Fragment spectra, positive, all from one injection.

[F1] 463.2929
> 30 %: 86.0966 [C5H12N+] 120.0812 [C8H10N+] 150.0587
10–30 %: 70.0655 [C4H8N+] 104.0530 133.0323 157.1337 [C8H17N2O+] 185.1290 [C9H17N2O2+] 279.1707 [C15H23N2O3+ loss of C9H16N2O2]
≤ 10 %: 56.0500 [C3H6N+] 72.0811 [C4H10N+] 84.0809 [C5H10N+] 87.0999 110.0716 [C5H8N3+] 114.0666 [C4H8N3O+] 121.0845 132.1023 [C6H14NO2+] 151.0622 152.0544 166.0867 [C9H12NO2+] 191.1186 [C11H15N2O+] 219.1129 [C12H15N2O2+]
Result: C24H39N4O5+; most likely C24H38N4O5 as [M+H]+. No structure assigned. Likely class: Polypeptides. Confidence 0.85. Observed at 2.9 min.

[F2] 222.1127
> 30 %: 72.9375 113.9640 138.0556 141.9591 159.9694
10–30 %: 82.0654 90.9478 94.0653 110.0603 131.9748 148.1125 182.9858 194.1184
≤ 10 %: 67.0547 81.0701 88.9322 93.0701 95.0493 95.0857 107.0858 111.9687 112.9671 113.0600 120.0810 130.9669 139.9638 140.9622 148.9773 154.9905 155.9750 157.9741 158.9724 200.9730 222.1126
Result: Best ion formula, uncertain: C12H16NO3+. The call may need more than this one scan. Much of the strong signal is not assigned to this ion. Observed at 3.0 min.

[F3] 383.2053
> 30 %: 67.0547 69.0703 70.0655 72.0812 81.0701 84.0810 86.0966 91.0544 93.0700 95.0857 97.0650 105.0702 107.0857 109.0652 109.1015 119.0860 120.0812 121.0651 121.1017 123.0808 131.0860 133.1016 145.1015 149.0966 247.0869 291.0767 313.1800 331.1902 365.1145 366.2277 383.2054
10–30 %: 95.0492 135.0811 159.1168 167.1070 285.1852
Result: By mass alone: 167.1070 C10H15O2+, 159.1168 C12H15+, 149.0966 C10H13O+, 145.1015 C11H13+, 135.0811 C9H11O+, 133.1016 C10H13+, 131.0860 C10H11+, 123.0808 C8H11O+, 121.1017 C9H13+, 121.0651 C8H9O+, 120.0812 C8H10N+, 119.0860 C9H11+, 109.1015 C8H13+, 109.0652 C7H9O+, 107.0857 C8H11+, 105.0702 C8H9+, 97.0650 C6H9O+, 95.0857 C7H11+, 95.0492 C6H7O+, 93.0700 C7H9+, 91.0544 C7H7+, 86.0966 C5H12N+, 84.0810 C5H10N+, 81.0701 C6H9+, 72.0812 C4H10N+, 70.0655 C4H8N+, 69.0703 C5H9+, 67.0547 C5H7+. Possible markers: 120.0812 (phenylalanine immonium), 91.0544 (benzyl or tropylium), 86.0966 (leucine or isoleucine immonium). No confident formula. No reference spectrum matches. Observed at 3.1 min.

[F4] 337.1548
> 30 %: 177.0550 [C10H9O3+ loss of C10H12N2]
10–30 %: 145.0288 [C9H5O2+ loss of C11H16N2O] 178.0583
Result: [M+H]+ of C20H20N2O3; best candidate, uncertain: COc1cc(C=CC(=O)NCCc2c[nH]c3ccccc23)ccc1O. Confidence 0.55. Observed at 3.9 min.
Candidates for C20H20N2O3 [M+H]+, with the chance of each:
0.55 COc1cc(C=CC(=O)NCCc2c[nH]c3ccccc23)ccc1O
0.45 something else

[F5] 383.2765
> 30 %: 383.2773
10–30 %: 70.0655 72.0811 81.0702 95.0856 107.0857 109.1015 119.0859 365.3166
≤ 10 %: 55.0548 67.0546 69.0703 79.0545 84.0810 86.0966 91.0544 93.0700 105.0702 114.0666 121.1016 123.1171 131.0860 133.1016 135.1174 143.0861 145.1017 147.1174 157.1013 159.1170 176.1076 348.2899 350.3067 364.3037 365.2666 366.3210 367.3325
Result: Precursor loses H2O to 365.2666. By mass alone: 159.1170 C12H15+, 157.1013 C12H13+, 147.1174 C11H15+, 145.1017 C11H13+, 143.0861 C11H11+, 135.1174 C10H15+, 133.1016 C10H13+, 131.0860 C10H11+, 123.1171 C9H15+, 121.1016 C9H13+, 119.0859 C9H11+, 114.0666 C4H8N3O+, 109.1015 C8H13+, 107.0857 C8H11+, 105.0702 C8H9+, 95.0856 C7H11+, 93.0700 C7H9+, 91.0544 C7H7+, 86.0966 C5H12N+, 84.0810 C5H10N+, 81.0702 C6H9+, 79.0545 C6H7+, 72.0811 C4H10N+, 70.0655 C4H8N+, 69.0703 C5H9+, 67.0546 C5H7+, 55.0548 C4H7+. Possible markers: 91.0544 (benzyl or tropylium), 84.0810 (lysine or pipecolate immonium), 70.0655 (proline immonium). No confident formula. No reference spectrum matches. Observed at 4.1 min.

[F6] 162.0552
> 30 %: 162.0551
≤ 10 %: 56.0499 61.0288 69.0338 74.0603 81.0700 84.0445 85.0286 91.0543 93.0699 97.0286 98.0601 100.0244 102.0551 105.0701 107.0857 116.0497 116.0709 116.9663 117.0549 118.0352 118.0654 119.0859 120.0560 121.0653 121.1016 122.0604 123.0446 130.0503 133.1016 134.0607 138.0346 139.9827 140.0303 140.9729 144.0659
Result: Best ion formula, uncertain: C9H8NO2+. Observed at 4.3 min.

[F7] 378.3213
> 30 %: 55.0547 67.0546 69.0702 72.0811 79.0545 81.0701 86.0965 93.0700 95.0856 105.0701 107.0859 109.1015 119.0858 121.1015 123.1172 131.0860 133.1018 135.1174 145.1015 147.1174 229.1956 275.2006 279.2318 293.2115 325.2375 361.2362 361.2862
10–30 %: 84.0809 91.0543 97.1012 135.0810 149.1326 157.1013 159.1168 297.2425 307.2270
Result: Ranked ion formulas (unconfirmed): C20H44NO5+, score 0.67. Under C20H44NO5+: fragment formulas: 297.2425 C18H33O3+, 279.2318 C18H31O2+, 159.1168 C12H15+, 157.1013 C12H13+, 149.1326 C11H17+, 147.1174 C11H15+, 145.1015 C11H13+, 135.1174 C10H15+, 135.0810 C9H11O+, 133.1018 C10H13+, 131.0860 C10H11+, 123.1172 C9H15+, 121.1015 C9H13+, 119.0858 C9H11+, 109.1015 C8H13+, 107.0859 C8H11+, 105.0701 C8H9+, 97.1012 C7H13+, 95.0856 C7H11+, 93.0700 C7H9+, 91.0543 C7H7+, 81.0701 C6H9+, 79.0545 C6H7+, 69.0702 C5H9+, 67.0546 C5H7+, 55.0547 C4H7+. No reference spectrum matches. Observed at 4.4 min.

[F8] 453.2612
> 30 %: 98.9843 [H4O4P+] 155.0106 [C3H8O5P+]
10–30 %: 69.0702 [C5H9+] 81.0700 [C6H9+] 83.0856 [C6H11+] 95.0856 [C7H11+] 97.1013 [C7H13+] 107.0857 [C8H11+] 109.1014 [C8H13+] 121.1014 [C9H13+] 173.0213 [C3H10O6P+] 263.2369 [C18H31O+ loss of C3H11O7P] 355.2842 [C21H39O4+ loss of H3PO4]
≤ 10 %: 55.0547 [C4H7+] 57.0340 [C3H5O+] 67.0546 [C5H7+] 91.0542 [C7H7+] 93.0699 [C7H9+] 105.0701 [C8H9+] 119.0858 [C9H11+] 123.1171 [C9H15+] 131.0859 [C10H11+] 133.1016 [C10H13+] 135.1172 [C10H15+] 145.1016 [C11H13+] 147.1172 [C11H15+] 149.1327 [C11H17+] 159.1168 [C12H15+] 161.1325 [C12H17+] 163.1483 [C12H19+] 165.0913 [C10H13O2+] 175.1485 [C13H19+] 245.2265 [C18H29+] 337.2743 356.2878 413.2660
Result: Probably LPA 18:1;O, C21H41O8P, as [M+H]+. Confidence 0.88. Observed at 4.6 min.

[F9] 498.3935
> 30 %: 81.0701 [C6H9+] 84.0810 [C5H10N+] 95.0857 [C7H11+] 105.0701 [C8H9+] 107.0858 [C8H11+] 109.1015 [C8H13+] 119.0859 [C9H11+] 121.1017 [C9H13+] 133.1017 [C10H13+] 135.1174 [C10H15+] 145.1016 [C11H13+] 147.1172 [C11H15+] 149.1329 [C11H17+] 159.1171 [C12H15+] 161.1326 [C12H17+] 173.1330 [C13H17+] 175.1486 [C13H19+] 187.1487 [C14H19+] 189.1645 [C14H21+] 193.1595 [C13H21O+] 201.1646 [C15H21+] 205.1592 [C14H21O+] 215.1797 [C16H23+] 233.1903 [C16H25O+] 421.3468 [C30H45O+ loss of C2H7NO2] 439.3573 [C30H47O2+ loss of C2H5NO]
10–30 %: 86.0966 [C5H12N+] 93.0700 [C7H9+] 111.0809 [C7H11O+] 123.1174 [C9H15+] 177.1645 [C13H21+] 199.1492 [C15H19+] 207.1752 [C14H23O+] 217.1952 [C16H25+] 219.1750 [C15H23O+] 245.1902 [C17H25O+]
Result: C32H52NO3+; most likely C32H51NO3 as [M+H]+. No structure assigned. Confidence 0.84. Observed at 4.8 min.

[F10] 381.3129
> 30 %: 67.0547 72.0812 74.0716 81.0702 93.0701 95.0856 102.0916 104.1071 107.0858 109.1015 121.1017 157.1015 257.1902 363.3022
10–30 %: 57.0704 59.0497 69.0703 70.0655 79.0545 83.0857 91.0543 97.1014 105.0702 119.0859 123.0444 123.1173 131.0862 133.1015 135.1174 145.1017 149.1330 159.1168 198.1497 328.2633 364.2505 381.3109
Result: Precursor loses H2O to 363.3022. By mass alone: 159.1168 C12H15+, 157.1015 C12H13+, 149.1330 C11H17+, 145.1017 C11H13+, 135.1174 C10H15+, 133.1015 C10H13+, 131.0862 C10H11+, 123.1173 C9H15+, 123.0444 C7H7O2+, 121.1017 C9H13+, 119.0859 C9H11+, 109.1015 C8H13+, 107.0858 C8H11+, 105.0702 C8H9+, 104.1071 C5H14NO+, 102.0916 C5H12NO+, 97.1014 C7H13+, 95.0856 C7H11+, 93.0701 C7H9+, 91.0543 C7H7+, 83.0857 C6H11+, 81.0702 C6H9+, 79.0545 C6H7+, 74.0716 C2H8N3+, 72.0812 C4H10N+, 70.0655 C4H8N+, 69.0703 C5H9+, 67.0547 C5H7+, 59.0497 C3H7O+, 57.0704 C4H9+. Possible markers: 104.1071 (choline), 91.0543 (benzyl or tropylium), 70.0655 (proline immonium). No confident formula. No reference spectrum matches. Observed at 4.8 min.

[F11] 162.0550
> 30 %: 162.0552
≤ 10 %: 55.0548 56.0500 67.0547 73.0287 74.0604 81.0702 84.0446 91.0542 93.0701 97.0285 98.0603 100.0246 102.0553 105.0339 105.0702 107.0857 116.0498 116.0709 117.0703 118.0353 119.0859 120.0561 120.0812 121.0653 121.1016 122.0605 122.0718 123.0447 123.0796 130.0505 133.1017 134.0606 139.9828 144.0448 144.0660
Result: C9H8NO2+; most likely C9H7NO2 as [M+H]+. No structure assigned. Observed at 4.9 min.

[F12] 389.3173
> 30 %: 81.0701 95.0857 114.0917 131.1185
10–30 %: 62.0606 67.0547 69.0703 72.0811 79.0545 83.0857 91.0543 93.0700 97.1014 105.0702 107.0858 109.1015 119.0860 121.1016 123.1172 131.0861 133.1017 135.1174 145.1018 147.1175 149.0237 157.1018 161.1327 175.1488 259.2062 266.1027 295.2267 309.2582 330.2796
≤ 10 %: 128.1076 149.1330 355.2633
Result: By mass alone: 161.1327 C12H17+, 157.1018 C12H13+, 149.1330 C11H17+, 147.1175 C11H15+, 145.1018 C11H13+, 135.1174 C10H15+, 133.1017 C10H13+, 131.1185 C6H15N2O+, 131.0861 C10H11+, 128.1076 C7H14NO+, 123.1172 C9H15+, 121.1016 C9H13+, 119.0860 C9H11+, 114.0917 C6H12NO+, 109.1015 C8H13+, 107.0858 C8H11+, 105.0702 C8H9+, 97.1014 C7H13+, 95.0857 C7H11+, 93.0700 C7H9+, 91.0543 C7H7+, 83.0857 C6H11+, 81.0701 C6H9+, 79.0545 C6H7+, 72.0811 C4H10N+, 69.0703 C5H9+, 67.0547 C5H7+, 62.0606 C2H8NO+. Possible markers: 91.0543 (benzyl or tropylium). Ranked ion formulas (unconfirmed): C24H41N2O2+, score 0.22. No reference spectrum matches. Observed at 4.9 min.

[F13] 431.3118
> 30 %: 106.0501 [C3H8NO3+] 145.0612 [C5H9N2O3+] 262.1439 308.1494
10–30 %: 69.0702 [C5H9+] 81.0701 [C6H9+] 95.0856 [C7H11+] 280.2637 [C18H34NO+ loss of C4H9NO5] 298.2742 [C18H36NO2+ loss of C4H7NO4] 309.1528 326.2691 [C19H36NO3+ loss of C3H7NO3] 364.2120 413.3009 [C22H41N2O5+ loss of H2O]
≤ 10 %: 60.0448 [C2H6NO+] 67.0546 [C5H7+] 72.0811 [C4H10N+] 83.0857 [C6H11+] 93.0700 [C7H9+] 97.1013 [C7H13+] 107.0857 [C8H11+] 109.1014 [C8H13+] 116.0346 [C4H6NO3+] 119.0859 [C9H11+] 121.1015 [C9H13+] 133.0652 [C9H9O+] 135.0808 [C9H11O+] 135.1173 [C10H15+] 163.0708 [C5H11N2O4+] 175.1123 [C12H15O+] 376.2125 395.2912 [C22H39N2O4+ loss of 2 H2O] 397.3104
Result: C22H43N2O6+; most likely C22H42N2O6 as [M+H]+. No structure assigned. Confidence 0.98. Observed at 5.2 min.
Candidates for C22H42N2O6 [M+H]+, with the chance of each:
0.23 N-3-hydroxy-13-methyl-hexadecanoyl glycyl-serine, CC(C)CCCCCCCCCCCC(O)CC(=O)NCC(=O)NC(CO)C(=O)O
0.06 CCCCCCCCCCCCCCC(O)CC(=O)NCC(=O)NC(CO)C(=O)O (in silico)
0.03 CCCC(C)CCCCCCCCCC(O)CC(=O)NCC(=O)NC(CO)C(=O)O
0.68 something else

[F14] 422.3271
> 30 %: 81.0701 [C6H9+] 85.0285 [C4H5O2+] 93.0700 [C7H9+] 95.0856 [C7H11+] 105.0701 [C8H9+] 107.0857 [C8H11+] 109.1014 [C8H13+] 119.0858 [C9H11+] 121.1015 [C9H13+] 133.1016 [C10H13+] 135.1172 [C10H15+] 145.1015 [C11H13+] 147.1171 [C11H15+] 149.1327 [C11H17+] 159.1169 [C12H15+] 161.1326 [C12H17+] 175.1484 [C13H19+] 201.1644 [C15H21+] 215.1795 [C16H23+] 309.2578 [C23H33+ loss of C2H11NO4] 327.2686 [C23H35O+ loss of C2H9NO3] 337.2527 [C24H33O+ loss of CH11NO3] 355.2632 [C24H35O2+ loss of CH9NO2] 356.2667 369.2788 [C25H37O2+ loss of 2 H2O + NH3] 373.2739 [C24H37O3+ loss of CH7NO] 405.2995 [C25H41O4+ loss of NH3]
10–30 %: 69.0702 [C5H9+] 123.0444 [C7H7O2+] 169.0262 173.1328 [C13H17+] 187.1486 [C14H19+] 189.1642 [C14H21+] 199.1488 [C15H19+] 203.1799 [C15H23+] 310.2613
Result: Likely methyl (3alpha)-3-hydroxy-12-oxocholan-24-oate, COC(=O)CCC(C)C1CCC2C3CCC4CC(O)CCC4(C)C3CC(=O)C12C or a close isomer (C25H40O4, [M+NH4]+). Confidence 0.78. Observed at 5.3 min.
Candidates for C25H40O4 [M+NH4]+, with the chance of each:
0.24 methyl (3alpha)-3-hydroxy-12-oxocholan-24-oate, COC(=O)CCC(C)C1CCC2C3CCC4CC(O)CCC4(C)C3CC(=O)C12C
0.13 COC1CCC2(C)C(CCC3C2CC(=O)C2(C)C(C(C)CCC(=O)O)CCC32)C1
0.63 something else

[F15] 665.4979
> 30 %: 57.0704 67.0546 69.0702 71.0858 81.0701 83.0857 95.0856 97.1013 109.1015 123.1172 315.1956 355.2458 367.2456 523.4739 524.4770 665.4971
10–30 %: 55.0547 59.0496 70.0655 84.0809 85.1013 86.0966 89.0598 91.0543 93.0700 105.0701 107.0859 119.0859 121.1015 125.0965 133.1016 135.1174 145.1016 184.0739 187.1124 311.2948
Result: By mass alone: 145.1016 C11H13+, 135.1174 C10H15+, 133.1016 C10H13+, 125.0965 C8H13O+, 123.1172 C9H15+, 121.1015 C9H13+, 119.0859 C9H11+, 109.1015 C8H13+, 107.0859 C8H11+, 105.0701 C8H9+, 97.1013 C7H13+, 95.0856 C7H11+, 93.0700 C7H9+, 91.0543 C7H7+, 89.0598 C4H9O2+, 86.0966 C5H12N+, 85.1013 C6H13+, 84.0809 C5H10N+, 83.0857 C6H11+, 81.0701 C6H9+, 71.0858 C5H11+, 70.0655 C4H8N+, 69.0702 C5H9+, 67.0546 C5H7+, 59.0496 C3H7O+, 57.0704 C4H9+, 55.0547 C4H7+. Possible markers: 91.0543 (benzyl or tropylium), 89.0598 (polyethylene glycol unit), 84.0809 (lysine or pipecolate immonium). No confident formula. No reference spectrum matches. Observed at 5.5 min.

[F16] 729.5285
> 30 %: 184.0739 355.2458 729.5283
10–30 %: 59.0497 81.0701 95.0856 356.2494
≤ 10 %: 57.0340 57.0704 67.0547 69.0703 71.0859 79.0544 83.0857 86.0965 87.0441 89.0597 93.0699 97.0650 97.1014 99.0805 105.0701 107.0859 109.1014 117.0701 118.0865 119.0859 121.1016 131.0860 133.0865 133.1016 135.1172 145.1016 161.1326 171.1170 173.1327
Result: By mass alone: 135.1172 C10H15+, 133.1016 C10H13+, 133.0865 C6H13O3+, 131.0860 C10H11+, 121.1016 C9H13+, 119.0859 C9H11+, 118.0865 C5H12NO2+, 109.1014 C8H13+, 107.0859 C8H11+, 105.0701 C8H9+, 95.0856 C7H11+, 93.0699 C7H9+, 89.0597 C4H9O2+, 86.0965 C5H12N+, 83.0857 C6H11+, 81.0701 C6H9+, 79.0544 C6H7+, 71.0859 C5H11+, 69.0703 C5H9+, 67.0547 C5H7+, 59.0497 C3H7O+. No confident formula. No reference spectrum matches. Observed at 5.5 min.

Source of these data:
Species: Mus musculus
MS platform: Q-Exactive
Study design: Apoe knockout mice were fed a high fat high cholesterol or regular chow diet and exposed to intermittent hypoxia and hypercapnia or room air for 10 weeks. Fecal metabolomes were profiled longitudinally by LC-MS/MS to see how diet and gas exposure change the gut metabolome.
Material: feces
Genotype: Apoe knockout
Study: ApoEKO IHC mousegut
MassIVE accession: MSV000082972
